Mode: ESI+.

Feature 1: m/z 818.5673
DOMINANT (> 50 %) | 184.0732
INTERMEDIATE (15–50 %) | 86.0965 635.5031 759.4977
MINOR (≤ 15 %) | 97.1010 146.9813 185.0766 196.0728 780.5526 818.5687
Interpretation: Tentative composition C45H82NNaO8P+. Class: Glycerophospholipids. Eluted at 8.4 min.
Peaks:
  86.0965: C5H12N+
  97.1010: C7H13+
  146.9813: C2H5NaO4P+
  818.5687: C45H82NNaO8P+ (precursor)

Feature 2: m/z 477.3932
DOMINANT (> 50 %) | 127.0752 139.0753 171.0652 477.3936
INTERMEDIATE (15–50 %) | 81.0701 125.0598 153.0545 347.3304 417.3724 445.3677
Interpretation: Ion C30H53O4+, likely [M+H]+ of C30H52O4; structure open. Eluted at 8.9 min.
Peaks:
  81.0701: C6H9+
  125.0598: C7H9O2+
  127.0752: C7H11O2+
  139.0753: C8H11O2+
  153.0545: C8H9O3+
  171.0652: C8H11O4+
  347.3304: C24H43O+
  417.3724: C28H49O2+ (C2H4O2 lost)
  445.3677: C29H49O3+ (CH4O lost)
  477.3936: C30H53O4+ (precursor)

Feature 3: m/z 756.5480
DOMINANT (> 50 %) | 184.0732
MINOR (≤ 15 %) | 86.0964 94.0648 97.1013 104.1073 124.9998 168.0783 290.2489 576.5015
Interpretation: Ion C42H79NO8P+, likely [M+H]+ of C42H78NO8P; structure open. Eluted at 8.9 min.
Peaks:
  86.0964: C5H12N+
  124.9998: C2H6O4P+
  184.0732: C5H15NO4P+

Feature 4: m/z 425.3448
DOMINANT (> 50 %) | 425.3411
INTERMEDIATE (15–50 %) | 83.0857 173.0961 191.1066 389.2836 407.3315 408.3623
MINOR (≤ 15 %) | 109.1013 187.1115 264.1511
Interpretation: By mass alone: 109.1013 C8H13+, 83.0857 C6H11+. Eluted at 8.1 min.

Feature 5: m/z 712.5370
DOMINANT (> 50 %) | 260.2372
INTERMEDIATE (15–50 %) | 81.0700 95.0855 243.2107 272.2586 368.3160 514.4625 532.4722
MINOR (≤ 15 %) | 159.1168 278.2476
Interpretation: Tentatively the lipid HexCer 34:3;O3 (C40H73NO9, [M+H]+). Eluted at 8.8 min.
Peaks:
  81.0700: C6H9+
  95.0855: C7H11+
  159.1168: C12H15+
  243.2107: C18H27+
  260.2372: C18H30N+
  272.2586: C16H34NO2+
  278.2476: C18H32NO+
  368.3160: C22H42NO3+
  514.4625: C34H60NO2+
  532.4722: C34H62NO3+

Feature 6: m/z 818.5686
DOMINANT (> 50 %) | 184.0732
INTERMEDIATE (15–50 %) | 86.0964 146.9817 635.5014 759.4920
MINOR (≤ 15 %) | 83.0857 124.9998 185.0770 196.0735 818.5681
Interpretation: Tentative composition C45H82NNaO8P+. Class: Glycerophospholipids. Eluted at 8.3 min.
Peaks:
  83.0857: C6H11+
  86.0964: C5H12N+
  146.9817: C2H5NaO4P+
  759.4920: C42H73NaO8P+ (C3H9N lost)
  818.5681: C45H82NNaO8P+ (precursor)

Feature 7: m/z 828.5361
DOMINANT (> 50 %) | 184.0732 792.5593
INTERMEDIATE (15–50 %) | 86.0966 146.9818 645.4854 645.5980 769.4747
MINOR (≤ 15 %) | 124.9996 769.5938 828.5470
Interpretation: Losses from the precursor: HCl to 792.5593. By mass alone: 86.0966 C5H12N+. Eluted at 8.7 min.

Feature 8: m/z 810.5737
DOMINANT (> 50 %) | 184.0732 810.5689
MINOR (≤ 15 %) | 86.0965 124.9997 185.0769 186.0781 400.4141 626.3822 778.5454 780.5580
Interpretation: Losses from the precursor: CH4O to 778.5454. By mass alone: 86.0965 C5H12N+. Eluted at 8.2 min.

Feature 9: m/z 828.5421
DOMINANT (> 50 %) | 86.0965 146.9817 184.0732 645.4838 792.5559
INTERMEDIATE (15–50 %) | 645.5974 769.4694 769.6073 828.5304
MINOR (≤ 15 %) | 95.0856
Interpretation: Losses from the precursor: C3H9N to 769.4694. By mass alone: 95.0856 C7H11+, 86.0965 C5H12N+. Eluted at 8.7 min.

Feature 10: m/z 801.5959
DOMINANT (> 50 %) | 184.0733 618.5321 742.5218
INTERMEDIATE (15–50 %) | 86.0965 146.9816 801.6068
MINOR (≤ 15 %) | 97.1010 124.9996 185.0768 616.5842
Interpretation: Losses from the precursor: C3H9N to 742.5218. By mass alone: 86.0965 C5H12N+. Eluted at 8.7 min.

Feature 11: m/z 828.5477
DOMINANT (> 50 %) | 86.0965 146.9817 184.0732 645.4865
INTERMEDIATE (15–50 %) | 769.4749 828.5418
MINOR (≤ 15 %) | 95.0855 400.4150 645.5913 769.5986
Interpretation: Ion C46H80NNaO8P+, likely [M+Na]+ of C46H80NO8P; structure open. Eluted at 8.2 min.
Peaks:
  86.0965: C5H12N+
  95.0855: C7H11+
  146.9817: C2H5NaO4P+
  400.4150: C25H54NO2+
  645.5913: C44H78NaO+
  769.4749: C43H71NaO8P+ (C3H9N lost)
  828.5418: C46H80NNaO8P+ (precursor)

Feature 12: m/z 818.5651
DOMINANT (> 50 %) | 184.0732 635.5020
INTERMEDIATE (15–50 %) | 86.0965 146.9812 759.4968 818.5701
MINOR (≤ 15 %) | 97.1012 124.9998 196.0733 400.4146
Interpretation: Tentative composition C45H82NNaO8P+. Eluted at 8.2 min.
Peaks:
  86.0965: C5H12N+
  97.1012: C7H13+
  146.9812: C2H5NaO4P+
  400.4146: C25H54NO2+
  818.5701: C45H82NNaO8P+ (precursor)

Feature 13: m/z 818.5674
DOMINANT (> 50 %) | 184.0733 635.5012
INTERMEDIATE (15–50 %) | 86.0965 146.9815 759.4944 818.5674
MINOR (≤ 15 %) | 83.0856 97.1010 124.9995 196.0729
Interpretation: Tentative composition C45H82NNaO8P+. Eluted at 8.2 min.
Peaks:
  83.0856: C6H11+
  86.0965: C5H12N+
  97.1010: C7H13+
  146.9815: C2H5NaO4P+
  759.4944: C42H73NaO8P+ (C3H9N lost)
  818.5674: C45H82NNaO8P+ (precursor)

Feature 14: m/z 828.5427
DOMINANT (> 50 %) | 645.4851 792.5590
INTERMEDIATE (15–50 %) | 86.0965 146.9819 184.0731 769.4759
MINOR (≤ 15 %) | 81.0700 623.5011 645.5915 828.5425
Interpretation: Tentative composition C48H77NO8P+. What was isolated is the M+2 isotope of that ion. Eluted at 9.0 min.

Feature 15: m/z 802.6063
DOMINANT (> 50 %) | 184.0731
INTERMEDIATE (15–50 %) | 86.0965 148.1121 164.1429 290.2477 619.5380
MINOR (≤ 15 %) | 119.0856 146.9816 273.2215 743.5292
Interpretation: By mass alone: 164.1429 C11H18N+, 148.1121 C10H14N+, 119.0856 C9H11+, 86.0965 C5H12N+. Eluted at 8.5 min.

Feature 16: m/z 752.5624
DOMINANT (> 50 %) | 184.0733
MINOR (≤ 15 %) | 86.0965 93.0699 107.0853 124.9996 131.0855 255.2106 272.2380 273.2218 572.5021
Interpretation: Ion C43H79NO7P+, likely [M+H]+ of C43H78NO7P; structure open. A better scan would help confirm this. Eluted at 8.3 min.
Peaks:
  86.0965: C5H12N+
  93.0699: C7H9+
  107.0853: C8H11+
  124.9996: C2H6O4P+
  131.0855: C10H11+
  184.0733: C5H15NO4P+
  255.2106: C19H27+
  272.2380: C19H30N+
  273.2218: C19H29O+
  572.5021: C37H66NO3+

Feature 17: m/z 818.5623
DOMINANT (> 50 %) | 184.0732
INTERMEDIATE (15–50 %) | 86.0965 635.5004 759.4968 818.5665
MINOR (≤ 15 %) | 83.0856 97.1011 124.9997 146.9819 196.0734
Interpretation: Tentative composition C45H82NNaO8P+. Eluted at 8.2 min.
Peaks:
  83.0856: C6H11+
  86.0965: C5H12N+
  97.1011: C7H13+
  146.9819: C2H5NaO4P+
  818.5665: C45H82NNaO8P+ (precursor)

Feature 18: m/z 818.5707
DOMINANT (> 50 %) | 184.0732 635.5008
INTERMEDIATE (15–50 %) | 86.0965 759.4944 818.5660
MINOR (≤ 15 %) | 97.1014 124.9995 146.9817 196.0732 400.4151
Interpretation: Tentative composition C45H82NNaO8P+. Class: Glycerophospholipids. Eluted at 8.2 min.
Peaks:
  86.0965: C5H12N+
  97.1014: C7H13+
  146.9817: C2H5NaO4P+
  400.4151: C25H54NO2+
  759.4944: C42H73NaO8P+ (C3H9N lost)
  818.5660: C45H82NNaO8P+ (precursor)

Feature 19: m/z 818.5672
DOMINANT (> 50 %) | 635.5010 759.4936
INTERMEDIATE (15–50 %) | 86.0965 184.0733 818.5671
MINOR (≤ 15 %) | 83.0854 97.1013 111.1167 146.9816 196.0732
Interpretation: Ion C45H82NNaO8P+, likely [M+Na]+ of C45H82NO8P; structure open. Eluted at 8.1 min.
Peaks:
  83.0854: C6H11+
  86.0965: C5H12N+
  97.1013: C7H13+
  146.9816: C2H5NaO4P+
  759.4936: C42H73NaO8P+ (C3H9N lost)
  818.5671: C45H82NNaO8P+ (precursor)

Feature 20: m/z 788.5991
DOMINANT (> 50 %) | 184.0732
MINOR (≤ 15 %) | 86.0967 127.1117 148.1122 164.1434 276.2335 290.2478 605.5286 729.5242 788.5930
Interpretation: Losses from the precursor: C3H9N to 729.5242. By mass alone: 164.1434 C11H18N+, 148.1122 C10H14N+, 127.1117 C8H15O+, 86.0967 C5H12N+. Eluted at 8.0 min.

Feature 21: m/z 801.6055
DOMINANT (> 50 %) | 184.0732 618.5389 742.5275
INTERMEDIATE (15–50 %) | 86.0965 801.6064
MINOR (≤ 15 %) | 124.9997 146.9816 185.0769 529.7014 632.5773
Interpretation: Tentative composition C42H87N2NaO8P+. Eluted at 8.7 min.
Peaks:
  86.0965: C5H12N+
  146.9816: C2H5NaO4P+
  801.6064: C42H87N2NaO8P+ (precursor)

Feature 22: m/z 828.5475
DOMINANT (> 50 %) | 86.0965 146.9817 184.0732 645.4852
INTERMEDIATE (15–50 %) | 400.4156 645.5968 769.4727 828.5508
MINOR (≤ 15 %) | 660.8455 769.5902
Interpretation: Tentative composition C46H80NNaO8P+. Eluted at 8.3 min.
Peaks:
  86.0965: C5H12N+
  146.9817: C2H5NaO4P+
  400.4156: C25H54NO2+
  828.5508: C46H80NNaO8P+ (precursor)

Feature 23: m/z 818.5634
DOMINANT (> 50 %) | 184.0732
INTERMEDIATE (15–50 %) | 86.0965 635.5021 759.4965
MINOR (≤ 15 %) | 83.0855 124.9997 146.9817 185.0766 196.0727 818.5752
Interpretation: Tentative composition C45H82NNaO8P+. Class: Glycerophospholipids. Eluted at 8.3 min.
Peaks:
  83.0855: C6H11+
  86.0965: C5H12N+
  146.9817: C2H5NaO4P+
  759.4965: C42H73NaO8P+ (C3H9N lost)
  818.5752: C45H82NNaO8P+ (precursor)

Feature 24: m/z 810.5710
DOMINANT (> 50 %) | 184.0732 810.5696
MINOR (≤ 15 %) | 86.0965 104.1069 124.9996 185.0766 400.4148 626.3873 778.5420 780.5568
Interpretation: Losses from the precursor: CH4O to 778.5420. By mass alone: 86.0965 C5H12N+. Eluted at 8.3 min.

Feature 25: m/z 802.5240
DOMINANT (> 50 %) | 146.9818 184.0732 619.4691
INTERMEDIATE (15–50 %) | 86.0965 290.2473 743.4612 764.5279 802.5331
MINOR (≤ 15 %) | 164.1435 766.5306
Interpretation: By mass alone: 164.1435 C11H18N+, 86.0965 C5H12N+. Eluted at 8.0 min.

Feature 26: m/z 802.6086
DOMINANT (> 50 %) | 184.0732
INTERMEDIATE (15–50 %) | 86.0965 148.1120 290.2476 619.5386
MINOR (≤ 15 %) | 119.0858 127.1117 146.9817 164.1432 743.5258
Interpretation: By mass alone: 164.1432 C11H18N+, 148.1120 C10H14N+, 127.1117 C8H15O+, 119.0858 C9H11+, 86.0965 C5H12N+. Eluted at 8.6 min.

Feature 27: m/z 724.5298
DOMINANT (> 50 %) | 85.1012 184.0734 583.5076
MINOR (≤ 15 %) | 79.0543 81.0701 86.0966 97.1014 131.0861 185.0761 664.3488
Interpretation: Tentative composition C41H75NO7P+. Class: Glycerophospholipids. A better scan would help confirm this. Eluted at 8.1 min.
Peaks:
  79.0543: C6H7+
  81.0701: C6H9+
  85.1012: C6H13+
  86.0966: C5H12N+
  97.1014: C7H13+
  131.0861: C10H11+
  184.0734: C5H15NO4P+
  583.5076: C39H67O3+

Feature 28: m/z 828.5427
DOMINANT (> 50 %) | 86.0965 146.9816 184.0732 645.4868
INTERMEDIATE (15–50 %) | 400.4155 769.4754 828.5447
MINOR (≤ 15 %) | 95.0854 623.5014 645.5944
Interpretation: By mass alone: 95.0854 C7H11+, 86.0965 C5H12N+. Eluted at 8.2 min.

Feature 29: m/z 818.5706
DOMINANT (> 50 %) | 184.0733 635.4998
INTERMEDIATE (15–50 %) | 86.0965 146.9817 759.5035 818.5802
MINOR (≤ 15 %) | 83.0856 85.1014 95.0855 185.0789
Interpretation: Tentative composition C45H82NNaO8P+. Eluted at 8.7 min.
Peaks:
  83.0856: C6H11+
  85.1014: C6H13+
  86.0965: C5H12N+
  95.0855: C7H11+
  146.9817: C2H5NaO4P+

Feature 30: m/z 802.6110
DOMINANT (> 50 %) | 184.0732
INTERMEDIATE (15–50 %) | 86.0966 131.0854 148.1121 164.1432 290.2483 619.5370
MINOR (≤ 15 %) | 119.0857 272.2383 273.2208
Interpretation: By mass alone: 164.1432 C11H18N+, 148.1121 C10H14N+, 131.0854 C10H11+, 119.0857 C9H11+, 86.0966 C5H12N+. Eluted at 8.6 min.

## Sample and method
Organism or sample type: Tunicata
MS platform: 6545 Q-TOF LC/MS
Preparation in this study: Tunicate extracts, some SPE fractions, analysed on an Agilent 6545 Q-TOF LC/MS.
Material: tunicate
Method: Agilent 6545 Q-TOF LC/MS
Dataset: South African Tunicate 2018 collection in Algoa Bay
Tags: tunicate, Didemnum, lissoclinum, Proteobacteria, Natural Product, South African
